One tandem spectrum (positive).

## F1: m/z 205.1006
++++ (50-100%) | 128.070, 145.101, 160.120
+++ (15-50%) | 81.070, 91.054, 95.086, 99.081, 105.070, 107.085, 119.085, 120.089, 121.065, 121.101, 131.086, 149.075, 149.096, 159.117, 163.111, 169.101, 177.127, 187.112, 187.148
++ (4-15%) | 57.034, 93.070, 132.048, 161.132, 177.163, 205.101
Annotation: Tentative composition C8H17N2O2S+. This scan alone may not settle the call. Retention 3.0 min.
Peak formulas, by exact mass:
  57.034: C3H5O+
  81.070: C6H9+
  91.054: C7H7+
  93.070: C7H9+
  95.086: C7H11+
  99.081: C6H11O+
  105.070: C8H9+
  107.085: C8H11+ (loss of H6N2O2S)
  121.065: C8H9O+ (loss of H8N2OS)
  128.070: C6H10NO2+ (loss of C2H7NS)
  132.048: C5H10NOS+ (loss of C3H7NO)
  149.075: C5H13N2OS+ (loss of C3H4O)
  205.101: C8H17N2O2S+ (precursor)

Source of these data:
Species: Mus musculus
Mass spectrometer: Q Exactive
Sample: time: pre sleep deprivation; method: C18 reverse phase, positive mode, Q Exactive; material: stool; sleep: sleep deprivation; latitude and longitude as deposited: 42.06 N, 87.67 W; treatment: MV; extract: methanol-water (1:1); strain: C57BL/6N
Data set: ONR Primary - Stool
Tags: sleep, GNPS, ONR, Stool, Metabolomics
